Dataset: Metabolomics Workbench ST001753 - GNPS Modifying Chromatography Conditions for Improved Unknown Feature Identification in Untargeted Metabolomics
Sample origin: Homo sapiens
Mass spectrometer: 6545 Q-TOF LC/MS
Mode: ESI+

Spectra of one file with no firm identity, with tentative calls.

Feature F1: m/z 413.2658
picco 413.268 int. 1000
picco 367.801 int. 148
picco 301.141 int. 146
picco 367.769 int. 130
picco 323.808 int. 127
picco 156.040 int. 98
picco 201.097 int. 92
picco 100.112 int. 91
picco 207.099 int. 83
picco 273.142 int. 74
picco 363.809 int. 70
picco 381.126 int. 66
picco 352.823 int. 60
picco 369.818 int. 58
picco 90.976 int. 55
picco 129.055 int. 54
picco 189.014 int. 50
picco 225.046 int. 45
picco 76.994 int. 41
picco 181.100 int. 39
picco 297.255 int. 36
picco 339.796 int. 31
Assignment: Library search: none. No confident formula. Low-mass fragments fit 129.055 C6H9O3+, 100.112 C6H14N+.

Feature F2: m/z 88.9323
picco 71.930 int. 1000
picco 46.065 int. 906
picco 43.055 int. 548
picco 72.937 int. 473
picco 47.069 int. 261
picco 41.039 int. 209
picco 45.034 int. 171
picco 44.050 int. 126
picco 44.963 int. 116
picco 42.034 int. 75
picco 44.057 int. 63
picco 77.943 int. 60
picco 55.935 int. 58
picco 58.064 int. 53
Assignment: Reads as iron adduct ion (FeHO2+).

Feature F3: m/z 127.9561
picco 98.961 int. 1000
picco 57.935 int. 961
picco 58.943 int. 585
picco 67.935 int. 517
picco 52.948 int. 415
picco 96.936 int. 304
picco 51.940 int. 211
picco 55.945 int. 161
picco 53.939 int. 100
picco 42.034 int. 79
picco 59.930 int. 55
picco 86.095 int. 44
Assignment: Reads as inorganic or metal-containing ion.

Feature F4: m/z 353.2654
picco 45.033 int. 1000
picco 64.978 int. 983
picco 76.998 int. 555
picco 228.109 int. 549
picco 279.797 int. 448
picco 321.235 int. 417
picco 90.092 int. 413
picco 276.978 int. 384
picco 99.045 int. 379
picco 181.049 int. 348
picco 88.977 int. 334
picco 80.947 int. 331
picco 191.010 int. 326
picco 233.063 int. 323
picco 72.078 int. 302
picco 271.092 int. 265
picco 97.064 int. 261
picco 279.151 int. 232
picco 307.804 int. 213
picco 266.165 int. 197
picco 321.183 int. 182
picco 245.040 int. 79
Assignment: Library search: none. No confident formula. Low-mass fragments fit 90.092 C4H12NO+, 45.033 C2H5O+.

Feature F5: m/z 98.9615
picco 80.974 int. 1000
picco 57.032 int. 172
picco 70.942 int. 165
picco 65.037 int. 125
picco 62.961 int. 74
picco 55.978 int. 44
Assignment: Reads as inorganic or metal-containing ion.

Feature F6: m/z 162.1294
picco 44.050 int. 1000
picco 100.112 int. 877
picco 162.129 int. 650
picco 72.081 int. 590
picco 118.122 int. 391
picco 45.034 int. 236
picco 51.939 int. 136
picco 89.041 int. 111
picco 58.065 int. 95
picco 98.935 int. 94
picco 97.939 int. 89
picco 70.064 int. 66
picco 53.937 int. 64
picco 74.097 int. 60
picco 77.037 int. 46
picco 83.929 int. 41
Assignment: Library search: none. No confident formula. Low-mass fragments fit 100.112 C6H14N+, 74.097 C4H12N+, 72.081 C4H10N+, 58.065 C3H8N+, 44.050 C2H6N+.

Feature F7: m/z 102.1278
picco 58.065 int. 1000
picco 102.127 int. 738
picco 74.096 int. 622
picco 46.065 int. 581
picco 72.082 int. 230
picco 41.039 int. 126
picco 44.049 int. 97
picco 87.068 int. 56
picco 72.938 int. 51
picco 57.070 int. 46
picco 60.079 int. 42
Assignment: Likely Triethylamine, CCN(CC)CC (C6H15N, [M+H]+). Class: Organonitrogen compounds.
Peaks: 102.127: C6H16N+ precursor; 74.096: C4H12N+ loss of C2H4; 72.082: C4H10N+ loss of C2H6; 58.065: C3H8N+ loss of C3H8; 57.070: C4H9+ loss of C2H7N; 46.065: C2H8N+ loss of C4H8; 44.049: C2H6N+ loss of C4H10; 41.039: C3H5+ loss of C3H11N
Structure candidates for C6H15N [M+H]+, most likely first: Triethylamine, CCN(CC)CC, p=0.80; other, p=0.20

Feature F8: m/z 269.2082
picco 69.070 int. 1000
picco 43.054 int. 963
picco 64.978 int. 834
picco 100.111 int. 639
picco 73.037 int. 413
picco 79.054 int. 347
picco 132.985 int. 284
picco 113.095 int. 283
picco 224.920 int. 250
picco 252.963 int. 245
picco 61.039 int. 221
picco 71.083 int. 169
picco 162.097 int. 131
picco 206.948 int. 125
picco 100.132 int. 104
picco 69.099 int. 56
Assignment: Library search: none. No confident formula. Low-mass fragments fit 69.070 C5H9+, 43.054 C3H7+.
